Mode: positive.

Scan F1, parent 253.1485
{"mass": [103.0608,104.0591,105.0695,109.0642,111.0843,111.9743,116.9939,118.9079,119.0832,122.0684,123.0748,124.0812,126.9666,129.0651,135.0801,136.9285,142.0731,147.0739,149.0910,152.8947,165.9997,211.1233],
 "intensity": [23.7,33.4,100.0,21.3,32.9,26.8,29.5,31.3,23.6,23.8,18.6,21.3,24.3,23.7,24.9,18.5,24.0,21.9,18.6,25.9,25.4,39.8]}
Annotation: Formula: undetermined. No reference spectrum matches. Observed at 347 s.

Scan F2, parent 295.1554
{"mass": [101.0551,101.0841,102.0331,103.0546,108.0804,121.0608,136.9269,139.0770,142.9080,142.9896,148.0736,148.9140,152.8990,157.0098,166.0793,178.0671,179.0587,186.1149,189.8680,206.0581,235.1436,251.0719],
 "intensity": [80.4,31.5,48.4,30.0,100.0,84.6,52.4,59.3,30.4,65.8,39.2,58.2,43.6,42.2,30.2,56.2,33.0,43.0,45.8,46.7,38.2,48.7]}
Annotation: By mass alone: 108.0804 C7H10N+, 103.0546 C8H7+. Formula: undetermined. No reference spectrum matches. Observed at 324 s.

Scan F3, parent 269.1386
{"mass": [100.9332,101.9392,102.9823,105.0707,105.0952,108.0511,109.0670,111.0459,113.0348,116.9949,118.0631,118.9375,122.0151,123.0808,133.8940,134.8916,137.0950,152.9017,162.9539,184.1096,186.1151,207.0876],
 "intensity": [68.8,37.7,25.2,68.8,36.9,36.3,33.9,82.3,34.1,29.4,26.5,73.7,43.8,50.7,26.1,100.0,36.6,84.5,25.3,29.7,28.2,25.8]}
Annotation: Neutral losses: C5H8O4 to 137.0950. Formula: undetermined. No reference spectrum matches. Observed at 316 s.

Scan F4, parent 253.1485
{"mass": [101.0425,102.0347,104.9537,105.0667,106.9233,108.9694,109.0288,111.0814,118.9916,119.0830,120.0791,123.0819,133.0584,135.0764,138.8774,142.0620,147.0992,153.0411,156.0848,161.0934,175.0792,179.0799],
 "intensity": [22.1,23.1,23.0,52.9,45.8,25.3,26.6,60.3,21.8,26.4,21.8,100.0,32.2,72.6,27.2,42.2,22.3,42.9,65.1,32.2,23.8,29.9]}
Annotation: Formula: undetermined. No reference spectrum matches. Observed at 306 s.

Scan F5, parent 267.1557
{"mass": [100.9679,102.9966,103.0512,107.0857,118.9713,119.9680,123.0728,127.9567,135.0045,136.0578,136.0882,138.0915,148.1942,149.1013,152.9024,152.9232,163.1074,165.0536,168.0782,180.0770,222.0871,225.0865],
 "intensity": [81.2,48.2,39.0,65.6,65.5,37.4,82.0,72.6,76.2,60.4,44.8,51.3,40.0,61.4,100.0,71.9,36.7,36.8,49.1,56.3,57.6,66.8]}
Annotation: By mass alone: 163.1074 C6H15N2O3+. Formula: undetermined. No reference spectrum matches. Observed at 318 s.

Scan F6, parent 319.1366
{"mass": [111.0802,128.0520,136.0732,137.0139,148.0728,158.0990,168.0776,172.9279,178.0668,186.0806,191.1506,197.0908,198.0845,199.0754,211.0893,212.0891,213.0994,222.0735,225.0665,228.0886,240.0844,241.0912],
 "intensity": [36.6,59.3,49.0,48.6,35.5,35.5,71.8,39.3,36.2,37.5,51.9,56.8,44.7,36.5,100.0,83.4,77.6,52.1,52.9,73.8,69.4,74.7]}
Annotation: By mass alone: 111.0802 C7H11O+. Formula: undetermined. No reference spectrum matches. Observed at 319 s.

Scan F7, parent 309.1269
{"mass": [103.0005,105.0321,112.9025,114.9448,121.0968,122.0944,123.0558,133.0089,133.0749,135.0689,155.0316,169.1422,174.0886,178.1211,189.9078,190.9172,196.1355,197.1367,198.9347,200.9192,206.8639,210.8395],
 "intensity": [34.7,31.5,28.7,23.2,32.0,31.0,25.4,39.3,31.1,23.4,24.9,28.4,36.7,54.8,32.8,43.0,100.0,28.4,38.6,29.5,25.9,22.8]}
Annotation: By mass alone: 123.0558 C6H7N2O+, 121.0968 C4H13N2O2+. Formula: undetermined. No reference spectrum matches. Observed at 345 s.

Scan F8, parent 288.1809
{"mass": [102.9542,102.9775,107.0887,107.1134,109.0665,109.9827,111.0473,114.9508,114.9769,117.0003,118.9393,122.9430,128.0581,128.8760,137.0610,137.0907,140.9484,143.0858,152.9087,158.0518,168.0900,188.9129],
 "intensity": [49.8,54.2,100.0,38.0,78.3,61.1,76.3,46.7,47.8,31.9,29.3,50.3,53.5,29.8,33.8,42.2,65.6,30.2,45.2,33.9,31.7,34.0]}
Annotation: Formula: undetermined. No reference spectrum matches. Observed at 314 s.

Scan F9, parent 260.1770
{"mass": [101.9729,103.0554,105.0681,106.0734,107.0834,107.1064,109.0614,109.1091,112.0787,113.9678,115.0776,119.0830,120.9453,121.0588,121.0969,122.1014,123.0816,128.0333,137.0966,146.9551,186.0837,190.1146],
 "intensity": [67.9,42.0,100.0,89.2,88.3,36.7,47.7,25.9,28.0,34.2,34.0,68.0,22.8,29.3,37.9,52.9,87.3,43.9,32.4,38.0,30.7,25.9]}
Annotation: By mass alone: 137.0966 C9H13O+. Formula: undetermined. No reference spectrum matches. Observed at 309 s.

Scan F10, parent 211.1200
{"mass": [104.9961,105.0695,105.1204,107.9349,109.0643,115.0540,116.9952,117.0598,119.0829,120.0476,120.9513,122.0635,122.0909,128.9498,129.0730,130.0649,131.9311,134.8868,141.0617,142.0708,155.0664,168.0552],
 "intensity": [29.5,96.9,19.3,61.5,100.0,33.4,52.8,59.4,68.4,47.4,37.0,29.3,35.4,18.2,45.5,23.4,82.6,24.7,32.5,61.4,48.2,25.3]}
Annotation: By mass alone: 130.0649 C9H8N+, 115.0540 C9H7+, 105.0695 C8H9+. Formula: undetermined. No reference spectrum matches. Observed at 393 s.

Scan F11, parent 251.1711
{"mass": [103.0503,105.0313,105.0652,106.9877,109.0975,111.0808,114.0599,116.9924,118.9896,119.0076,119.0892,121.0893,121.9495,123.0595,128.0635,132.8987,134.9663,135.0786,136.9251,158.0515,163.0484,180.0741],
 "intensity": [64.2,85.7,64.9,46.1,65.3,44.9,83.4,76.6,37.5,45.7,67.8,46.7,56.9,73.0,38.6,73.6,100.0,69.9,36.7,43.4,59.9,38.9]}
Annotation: By mass alone: 103.0503 C3H7N2O2+. Formula: undetermined. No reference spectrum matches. Observed at 327 s.

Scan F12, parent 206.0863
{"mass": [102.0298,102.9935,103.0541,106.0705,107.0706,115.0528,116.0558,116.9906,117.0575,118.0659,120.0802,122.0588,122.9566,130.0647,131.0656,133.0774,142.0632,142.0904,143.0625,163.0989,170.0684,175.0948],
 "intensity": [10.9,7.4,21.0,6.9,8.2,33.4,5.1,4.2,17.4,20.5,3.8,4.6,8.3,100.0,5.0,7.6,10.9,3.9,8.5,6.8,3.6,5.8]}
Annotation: By mass alone: 130.0647 C9H8N+, 107.0706 C4H11O3+. Formula: undetermined. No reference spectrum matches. Observed at 311 s.

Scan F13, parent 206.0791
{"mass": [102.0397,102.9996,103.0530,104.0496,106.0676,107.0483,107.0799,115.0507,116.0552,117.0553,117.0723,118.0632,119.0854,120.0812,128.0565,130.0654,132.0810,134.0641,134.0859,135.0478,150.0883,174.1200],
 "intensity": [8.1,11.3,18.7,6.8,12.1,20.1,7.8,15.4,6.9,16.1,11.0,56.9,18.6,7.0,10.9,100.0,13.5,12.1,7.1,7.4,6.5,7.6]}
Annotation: By mass alone: 120.0812 C8H10N+, 119.0854 C9H11+, 115.0507 C4H7N2O2+. Formula: undetermined. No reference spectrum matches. Observed at 303 s.

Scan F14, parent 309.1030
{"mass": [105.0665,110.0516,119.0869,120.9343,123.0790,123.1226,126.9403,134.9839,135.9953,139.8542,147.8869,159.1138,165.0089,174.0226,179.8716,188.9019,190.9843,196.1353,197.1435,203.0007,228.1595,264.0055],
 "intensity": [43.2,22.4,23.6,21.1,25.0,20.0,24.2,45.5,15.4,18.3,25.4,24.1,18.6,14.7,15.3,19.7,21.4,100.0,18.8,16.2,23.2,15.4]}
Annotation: Formula: undetermined. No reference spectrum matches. Observed at 334 s.

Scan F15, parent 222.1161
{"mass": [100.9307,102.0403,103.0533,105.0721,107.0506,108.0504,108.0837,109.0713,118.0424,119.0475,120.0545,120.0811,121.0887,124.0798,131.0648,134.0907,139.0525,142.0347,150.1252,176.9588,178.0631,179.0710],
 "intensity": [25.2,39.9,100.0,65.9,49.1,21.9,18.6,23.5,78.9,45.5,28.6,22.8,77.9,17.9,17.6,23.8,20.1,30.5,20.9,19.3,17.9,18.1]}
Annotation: Formula: undetermined. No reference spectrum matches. Observed at 384 s.

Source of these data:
Listed for the study as a whole: rat, mouse
Instrument: 6530 QTOF/MS
Preparation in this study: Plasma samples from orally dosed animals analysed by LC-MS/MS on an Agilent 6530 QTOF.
Time: 4 h
Material: plasma
Data set: sildenafil oral dosing in vivo data at rat, mouse
